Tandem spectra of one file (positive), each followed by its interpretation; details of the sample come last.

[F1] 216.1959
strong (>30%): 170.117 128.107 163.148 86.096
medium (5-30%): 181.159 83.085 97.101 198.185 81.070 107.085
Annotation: Precursor loses H2O to 198.185, H2O + NH3 to 181.159. Fragment formulas: 198.185 C12H24NO+, 181.159 C12H21O+, 163.148 C12H19+, 97.101 C7H13+, 83.085 C6H11+, 81.070 C6H9+. Composition C12H26NO2+; not identified further. It comes off at 4.3 min.

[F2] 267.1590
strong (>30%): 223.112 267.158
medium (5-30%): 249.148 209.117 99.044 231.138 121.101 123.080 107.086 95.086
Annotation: Precursor loses H2O to 249.148, 2 H2O to 231.138, C6H10O4 to 121.101. Composition C15H23O4+; not identified further. It comes off at 4.3 min.

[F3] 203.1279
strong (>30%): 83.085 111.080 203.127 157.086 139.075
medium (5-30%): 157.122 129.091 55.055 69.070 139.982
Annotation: Precursor loses CH2O2 to 157.122, C2H6O to 157.086. Fragments: 111.080 C7H11O+, 83.085 C6H11+. Tentatively 8-ethoxy-8-oxooctanoic acid, CCOC(=O)CCCCCCC(=O)O or a related isomer (C10H18O4, [M+H]+). Class: Fatty Acyls. It comes off at 4.3 min.
Ranked candidates for C10H18O4 [M+H]+: 8-ethoxy-8-oxooctanoic acid, CCOC(=O)CCCCCCC(=O)O 0.40; Sebacic acid, O=C(O)CCCCCCCCC(=O)O 0.04; something else 0.56

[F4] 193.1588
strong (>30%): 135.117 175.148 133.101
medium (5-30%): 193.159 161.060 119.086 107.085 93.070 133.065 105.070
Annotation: Precursor loses H2O to 175.148. Ion C13H21O+, likely [M+H]+ of C13H20O; structure open. It comes off at 4.3 min.

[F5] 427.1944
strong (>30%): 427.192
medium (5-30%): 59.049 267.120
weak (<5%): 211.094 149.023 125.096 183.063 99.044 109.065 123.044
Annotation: Ion formula probably C19H32NaO9+. It comes off at 4.3 min.

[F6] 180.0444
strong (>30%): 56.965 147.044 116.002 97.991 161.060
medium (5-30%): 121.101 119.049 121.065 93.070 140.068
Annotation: Not annotated. It comes off at 4.3 min.

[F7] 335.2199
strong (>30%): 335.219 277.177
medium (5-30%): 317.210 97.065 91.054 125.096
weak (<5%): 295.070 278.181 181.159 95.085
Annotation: Precursor loses H2O to 317.210. Ion formula probably C18H32NaO4+. This spectrum alone may not be enough to confirm it. It comes off at 4.3 min.

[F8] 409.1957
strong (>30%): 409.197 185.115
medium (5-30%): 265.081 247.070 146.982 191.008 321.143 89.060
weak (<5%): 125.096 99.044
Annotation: Main product ions: 265.081 C8H19NaO6P+, 247.070 C8H17NaO5P+, 185.115 C8H18NaO3+, 146.982 C2H5NaO4P+. Tentatively bis[2-(2-butoxyethoxy)ethyl] hydrogen phosphate, CCCCOCCOCCOP(=O)(O)OCCOCCOCCCC or a related isomer (C16H35O8P, [M+Na]+). It comes off at 4.4 min.
Ranked candidates for C16H35O8P [M+Na]+: bis[2-(2-butoxyethoxy)ethyl] hydrogen phosphate, CCCCOCCOCCOP(=O)(O)OCCOCCOCCCC 0.38; bis(2-hexylperoxyethyl) hydrogen phosphate, CCCCCCOOCCOP(=O)(O)OCCOOCCCCCC 0.04; something else 0.58

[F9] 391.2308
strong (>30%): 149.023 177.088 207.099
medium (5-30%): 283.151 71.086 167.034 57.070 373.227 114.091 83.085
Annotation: Ion formula probably C19H35O8+. It comes off at 4.4 min.

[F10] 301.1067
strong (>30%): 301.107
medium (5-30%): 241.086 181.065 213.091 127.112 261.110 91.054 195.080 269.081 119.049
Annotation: Precursor loses CH4O to 269.081, C2H4O2 to 241.086. Ion C17H17O5+, likely [M+H]+ of C17H16O5; structure open. It comes off at 4.4 min.
Ranked candidates for C17H16O5 [M+H]+: COc1cc(C=Cc2cc(C=O)c(O)c(OC)c2)ccc1O 0.10; something else 0.90

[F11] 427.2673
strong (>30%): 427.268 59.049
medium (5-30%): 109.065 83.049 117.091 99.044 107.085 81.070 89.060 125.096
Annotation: Fragments with one fitting formula: 117.091 C6H13O2+, 109.065 C7H9O+, 99.044 C5H7O2+, 83.049 C5H7O+, 59.049 C3H7O+. Formula candidates: C23H39O7+ 0.23. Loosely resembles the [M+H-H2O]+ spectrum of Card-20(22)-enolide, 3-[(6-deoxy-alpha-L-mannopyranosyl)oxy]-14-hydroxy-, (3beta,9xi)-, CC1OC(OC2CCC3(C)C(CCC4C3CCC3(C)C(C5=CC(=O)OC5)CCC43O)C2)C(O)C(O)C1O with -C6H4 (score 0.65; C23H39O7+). It comes off at 4.4 min.

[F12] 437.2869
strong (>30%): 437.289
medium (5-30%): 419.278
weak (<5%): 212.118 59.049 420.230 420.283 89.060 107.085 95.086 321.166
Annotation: Ion C23H42NaO6+, likely [M+Na]+ of C23H42O6; structure open. It comes off at 4.4 min.

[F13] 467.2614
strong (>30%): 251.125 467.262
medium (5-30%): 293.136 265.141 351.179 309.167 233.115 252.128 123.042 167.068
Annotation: Fragments: 351.179 C17H28NaO6+, 293.136 C14H22NaO5+, 265.141 C13H22NaO4+, 251.125 C12H20NaO4+. Ion formula probably C23H40NaO8+. It comes off at 4.5 min.

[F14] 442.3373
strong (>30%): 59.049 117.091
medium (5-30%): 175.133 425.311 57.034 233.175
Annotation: Likely PPG (7), CC(O)COC(C)COC(C)COC(C)COC(C)COC(C)COC(C)CO (C21H44O8, [M+NH4]+). Class: Organooxygen compounds. It comes off at 4.5 min.
Ranked candidates for C21H44O8 [M+NH4]+: PPG (7), CC(O)COC(C)COC(C)COC(C)COC(C)COC(C)COC(C)CO 0.86; CC(O)COCC(C)OCC(C)OCC(C)OCC(C)OCC(C)OCC(C)O 0.03; something else 0.11

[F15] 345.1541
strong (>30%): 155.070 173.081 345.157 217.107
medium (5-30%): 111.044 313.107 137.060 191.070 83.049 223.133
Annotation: Possibly a dimer of the ion at 173.081. Formula candidates: C16H25O8+ 0.57. Top candidate: [M+H]+ of C16H24O8. Assuming C16H25O8+: peaks explained: 217.107 C10H17O5+, 173.081 C8H13O4+, 155.070 C8H11O3+, 111.044 C6H7O2+. It comes off at 4.5 min.

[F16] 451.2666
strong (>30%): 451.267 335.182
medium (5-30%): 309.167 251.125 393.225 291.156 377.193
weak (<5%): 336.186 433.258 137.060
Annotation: Ion formula probably C23H40NaO7+. This scan alone may not settle the call. It comes off at 4.5 min.

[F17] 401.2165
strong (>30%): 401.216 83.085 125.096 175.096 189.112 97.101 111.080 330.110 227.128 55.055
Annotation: Ion formula probably C20H33O8+. May be an in-source fragment. It comes off at 4.5 min.

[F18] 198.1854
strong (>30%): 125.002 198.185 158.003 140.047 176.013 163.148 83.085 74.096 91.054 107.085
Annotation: Precursor loses H2O + NH3 to 163.148. Fragment formulas: 163.148 C12H19+, 83.085 C6H11+. Composition C12H24NO+; not identified further. It comes off at 4.6 min.

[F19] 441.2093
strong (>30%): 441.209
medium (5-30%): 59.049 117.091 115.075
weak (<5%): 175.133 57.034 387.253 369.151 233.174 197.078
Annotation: Assigned ions: 369.151 C16H26NaO8+, 175.133 C9H19O3+, 117.091 C6H13O2+, 115.075 C6H11O2+, 59.049 C3H7O+, 57.034 C3H5O+. Ion C20H34NaO9+, likely [M+Na]+ of C20H34O9; structure open. It comes off at 4.6 min.

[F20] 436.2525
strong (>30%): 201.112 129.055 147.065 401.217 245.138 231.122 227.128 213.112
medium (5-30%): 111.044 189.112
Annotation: Main product ions: 201.112 C10H17O4+, 147.065 C6H11O4+, 129.055 C6H9O3+. Tentatively (AA-BD)2 linear, O=C(O)CCCCC(=O)OCCCCOC(=O)CCCCC(=O)OCCCCO (C20H34O9, [M+NH4]+). It comes off at 4.6 min.
Ranked candidates for C20H34O9 [M+NH4]+: (AA-BD)2 linear, O=C(O)CCCCC(=O)OCCCCOC(=O)CCCCC(=O)OCCCCO 0.58; something else 0.42

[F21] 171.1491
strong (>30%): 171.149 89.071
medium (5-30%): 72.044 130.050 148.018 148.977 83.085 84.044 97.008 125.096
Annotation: Main product ions: 89.071 C3H9N2O+, 84.044 C4H6NO+, 83.085 C6H11+, 72.044 C3H6NO+. Ion C9H19N2O+, likely [M+H]+ of C9H18N2O; structure open. It comes off at 4.6 min.
Ranked candidates for C9H18N2O [M+H]+: 3-Cyclohexyl-1,1-dimethylurea, CN(C)C(=O)NC1CCCCC1 0.14; something else 0.86

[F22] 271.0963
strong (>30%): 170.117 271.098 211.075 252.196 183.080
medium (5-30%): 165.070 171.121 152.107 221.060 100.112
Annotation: Precursor loses C2H4O2 to 211.075. Ion C16H15O4+, likely [M+H]+ of C16H14O4; structure open. It comes off at 4.6 min.

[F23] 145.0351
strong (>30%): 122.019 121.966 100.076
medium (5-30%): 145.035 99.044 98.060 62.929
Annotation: Fragments with one fitting formula: 99.044 C5H7O2+. It comes off at 4.6 min.

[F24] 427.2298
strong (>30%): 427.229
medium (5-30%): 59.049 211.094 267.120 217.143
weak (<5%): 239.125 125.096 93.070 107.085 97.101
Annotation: Ion formula probably C20H36NaO8+. It comes off at 4.6 min.

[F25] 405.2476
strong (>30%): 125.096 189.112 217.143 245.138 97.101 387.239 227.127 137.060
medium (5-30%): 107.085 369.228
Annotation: Peaks explained: 189.112 C9H17O4+, 125.096 C8H13O+. Ion formula probably C20H37O8+. It comes off at 4.6 min.

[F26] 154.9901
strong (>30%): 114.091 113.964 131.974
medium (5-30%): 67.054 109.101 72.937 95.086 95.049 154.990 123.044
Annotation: Likely iron adduct ion: FeC4H7N2O+. This scan alone may not settle the call. It comes off at 4.6 min.

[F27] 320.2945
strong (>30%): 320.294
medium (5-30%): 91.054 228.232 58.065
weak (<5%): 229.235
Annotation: Ion C21H38NO+, likely [M]+ of C21H38NO; structure open. Class: Benzene and substituted derivatives. It comes off at 4.6 min.
Ranked candidates for C21H38NO [M]+: benzyl-(12-hydroxydodecyl)-dimethylazanium, C[N+](C)(CCCCCCCCCCCCO)Cc1ccccc1 0.30; benzyl-(2-hydroxydodecyl)-dimethylazanium, CCCCCCCCCCC(O)C[N+](C)(C)Cc1ccccc1 0.12; benzyl-(11-hydroxydodecyl)-dimethylazanium, CC(O)CCCCCCCCCC[N+](C)(C)Cc1ccccc1 0.10; something else 0.48

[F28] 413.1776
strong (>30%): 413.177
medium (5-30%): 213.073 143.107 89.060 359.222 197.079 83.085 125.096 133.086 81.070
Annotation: Fragments with one fitting formula: 143.107 C8H15O2+, 133.086 C6H13O3+, 125.096 C8H13O+, 89.060 C4H9O2+, 83.085 C6H11+. Formula candidates: C18H30NaO9+ 0.25. It comes off at 4.7 min.

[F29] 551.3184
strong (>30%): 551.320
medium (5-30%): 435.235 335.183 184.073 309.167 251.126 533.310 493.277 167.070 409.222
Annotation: No confident match or formula. It comes off at 4.7 min.

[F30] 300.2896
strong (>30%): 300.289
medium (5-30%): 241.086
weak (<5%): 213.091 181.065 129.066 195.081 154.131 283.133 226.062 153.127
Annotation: Ion formula probably C18H38NO2+. It comes off at 4.7 min.

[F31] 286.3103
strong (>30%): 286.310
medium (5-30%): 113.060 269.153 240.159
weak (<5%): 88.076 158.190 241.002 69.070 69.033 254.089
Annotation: Composition C18H40NO+; not identified further. This scan alone may not settle the call. It comes off at 4.7 min.

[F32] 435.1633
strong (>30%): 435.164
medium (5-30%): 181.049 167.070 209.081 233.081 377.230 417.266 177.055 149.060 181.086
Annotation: Formula candidates: C20H28NaO9+ 0.25. It comes off at 4.7 min.

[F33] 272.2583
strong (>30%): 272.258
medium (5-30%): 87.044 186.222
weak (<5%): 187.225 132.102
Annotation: Likely 3-carboxypropyl-decyl-dimethylazanium, CCCCCCCCCC[N+](C)(C)CCCC(=O)O or a close isomer (C16H34NO2, [M]+). It comes off at 4.7 min.
Ranked candidates for C16H34NO2 [M]+: 3-carboxypropyl-decyl-dimethylazanium, CCCCCCCCCC[N+](C)(C)CCCC(=O)O 0.76; something else 0.24

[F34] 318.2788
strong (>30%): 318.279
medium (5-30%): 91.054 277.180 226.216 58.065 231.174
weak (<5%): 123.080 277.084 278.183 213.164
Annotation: Ion C21H36NO+, likely [M]+ of C21H36NO; structure open. This scan alone may not settle the call. It comes off at 4.8 min.
Ranked candidates for C21H36NO [M]+: CC(=O)CCCCCCCCCC[N+](C)(C)Cc1ccccc1 (in silico) 0.21; something else 0.79

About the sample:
Source given for the study: built environment
MS platform: Q Exactive
Surface location: floor_by_exit
Extract: 50% ethanol
Setting: research building
Material: cloth surface swab
Method: C18 positive ESI Q Exactive Plus
Title: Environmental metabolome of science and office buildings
Keywords: built environment
